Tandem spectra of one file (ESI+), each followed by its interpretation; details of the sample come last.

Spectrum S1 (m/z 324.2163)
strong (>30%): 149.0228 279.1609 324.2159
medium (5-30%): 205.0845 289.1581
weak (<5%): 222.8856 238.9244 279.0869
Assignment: The ion is C18H30NO4+. A better scan would help confirm this. RT = 5 s

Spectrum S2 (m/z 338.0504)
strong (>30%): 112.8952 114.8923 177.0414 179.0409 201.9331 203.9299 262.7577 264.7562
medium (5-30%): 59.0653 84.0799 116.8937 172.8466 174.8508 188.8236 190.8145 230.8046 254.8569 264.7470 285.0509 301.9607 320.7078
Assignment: Reads as inorganic or metal-containing ion. (p = 0.80). RT = 22 s

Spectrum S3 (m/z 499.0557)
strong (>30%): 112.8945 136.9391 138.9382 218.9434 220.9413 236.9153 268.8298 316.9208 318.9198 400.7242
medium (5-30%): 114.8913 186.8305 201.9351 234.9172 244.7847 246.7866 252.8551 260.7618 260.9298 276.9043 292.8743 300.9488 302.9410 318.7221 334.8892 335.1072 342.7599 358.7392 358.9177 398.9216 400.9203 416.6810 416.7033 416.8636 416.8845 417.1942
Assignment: Reads as inorganic or metal-containing ion. (p = 0.80). RT = 22 s

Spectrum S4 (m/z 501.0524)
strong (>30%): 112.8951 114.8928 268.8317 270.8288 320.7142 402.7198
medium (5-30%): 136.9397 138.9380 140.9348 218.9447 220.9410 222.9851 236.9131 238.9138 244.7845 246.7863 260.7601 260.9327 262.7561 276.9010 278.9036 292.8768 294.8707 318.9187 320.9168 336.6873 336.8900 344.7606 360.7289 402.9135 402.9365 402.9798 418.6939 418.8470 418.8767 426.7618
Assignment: Reads as inorganic or metal-containing ion. (p = 0.80). RT = 23 s

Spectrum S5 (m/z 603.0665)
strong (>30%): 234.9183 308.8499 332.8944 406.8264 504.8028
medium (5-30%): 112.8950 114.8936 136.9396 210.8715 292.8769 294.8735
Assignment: Reads as inorganic or metal-containing ion. (p = 0.80). RT = 23 s

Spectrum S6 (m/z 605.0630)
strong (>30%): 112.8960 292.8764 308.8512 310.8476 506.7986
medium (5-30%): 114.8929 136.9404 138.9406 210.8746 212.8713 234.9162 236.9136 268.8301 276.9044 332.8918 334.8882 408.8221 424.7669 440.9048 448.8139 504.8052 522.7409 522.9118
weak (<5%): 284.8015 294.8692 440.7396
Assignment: Reads as inorganic or metal-containing ion. (p = 0.80). RT = 23 s

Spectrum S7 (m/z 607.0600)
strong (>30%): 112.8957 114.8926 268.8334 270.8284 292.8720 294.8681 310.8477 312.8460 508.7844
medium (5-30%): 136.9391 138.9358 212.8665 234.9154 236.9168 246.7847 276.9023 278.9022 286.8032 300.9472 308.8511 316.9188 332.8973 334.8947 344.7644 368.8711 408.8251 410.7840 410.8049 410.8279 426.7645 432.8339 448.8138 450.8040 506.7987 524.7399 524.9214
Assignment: Reads as inorganic or metal-containing ion. (p = 0.80). RT = 23 s

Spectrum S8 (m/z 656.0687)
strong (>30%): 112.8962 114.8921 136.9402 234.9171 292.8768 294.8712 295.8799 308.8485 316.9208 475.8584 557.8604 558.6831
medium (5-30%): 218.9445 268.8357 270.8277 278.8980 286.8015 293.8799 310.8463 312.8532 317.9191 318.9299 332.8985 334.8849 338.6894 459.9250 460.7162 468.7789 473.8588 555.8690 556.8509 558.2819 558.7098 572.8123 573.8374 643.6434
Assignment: Reads as inorganic or metal-containing ion. A better scan would help confirm this. (p = 0.75). RT = 24 s

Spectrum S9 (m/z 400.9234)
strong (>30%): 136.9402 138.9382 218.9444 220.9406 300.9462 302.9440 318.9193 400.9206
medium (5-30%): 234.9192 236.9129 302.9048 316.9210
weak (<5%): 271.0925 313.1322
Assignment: Reads as inorganic or metal-containing ion. (p = 0.80). RT = 25 s

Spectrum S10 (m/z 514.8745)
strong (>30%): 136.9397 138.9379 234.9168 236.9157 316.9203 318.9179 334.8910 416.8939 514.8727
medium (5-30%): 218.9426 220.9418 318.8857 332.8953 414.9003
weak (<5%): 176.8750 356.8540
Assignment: Reads as inorganic or metal-containing ion. (p = 0.80). RT = 26 s

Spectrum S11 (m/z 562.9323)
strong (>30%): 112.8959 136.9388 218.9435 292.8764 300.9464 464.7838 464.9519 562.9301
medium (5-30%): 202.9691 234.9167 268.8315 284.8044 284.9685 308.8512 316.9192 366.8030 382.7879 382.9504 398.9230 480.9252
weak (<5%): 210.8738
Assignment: Reads as inorganic or metal-containing ion. (p = 0.80). RT = 26 s

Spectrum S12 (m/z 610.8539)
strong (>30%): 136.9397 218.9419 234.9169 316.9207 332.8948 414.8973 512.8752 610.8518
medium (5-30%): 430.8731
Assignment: Reads as inorganic or metal-containing ion. (p = 0.80). RT = 26 s

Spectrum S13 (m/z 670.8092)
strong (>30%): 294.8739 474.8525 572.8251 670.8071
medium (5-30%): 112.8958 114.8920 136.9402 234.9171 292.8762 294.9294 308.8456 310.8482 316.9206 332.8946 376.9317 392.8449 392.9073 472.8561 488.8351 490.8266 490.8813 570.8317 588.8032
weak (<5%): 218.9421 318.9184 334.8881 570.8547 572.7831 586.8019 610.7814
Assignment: Reads as inorganic or metal-containing ion. (p = 0.80). RT = 26 s

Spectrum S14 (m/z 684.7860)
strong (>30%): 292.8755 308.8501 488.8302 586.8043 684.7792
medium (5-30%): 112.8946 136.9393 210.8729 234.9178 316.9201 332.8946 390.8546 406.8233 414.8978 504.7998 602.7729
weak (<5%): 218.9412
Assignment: Reads as inorganic or metal-containing ion. (p = 0.80). RT = 26 s

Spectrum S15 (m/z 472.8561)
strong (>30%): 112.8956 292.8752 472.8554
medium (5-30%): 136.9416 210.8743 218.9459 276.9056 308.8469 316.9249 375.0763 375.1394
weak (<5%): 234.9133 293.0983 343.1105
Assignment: Reads as inorganic or metal-containing ion. (p = 0.80). RT = 27 s

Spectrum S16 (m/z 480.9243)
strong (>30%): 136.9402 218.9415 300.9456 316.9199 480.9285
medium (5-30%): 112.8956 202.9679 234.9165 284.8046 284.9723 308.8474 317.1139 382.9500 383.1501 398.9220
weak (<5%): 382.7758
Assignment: Reads as inorganic or metal-containing ion. (p = 0.80). RT = 27 s

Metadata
Organism or sample type: Mus musculus
Treatment: high-fat diet
Time: 24 weeks of age
Material: dorsal root ganglia
Strain: C57BL/6
Study: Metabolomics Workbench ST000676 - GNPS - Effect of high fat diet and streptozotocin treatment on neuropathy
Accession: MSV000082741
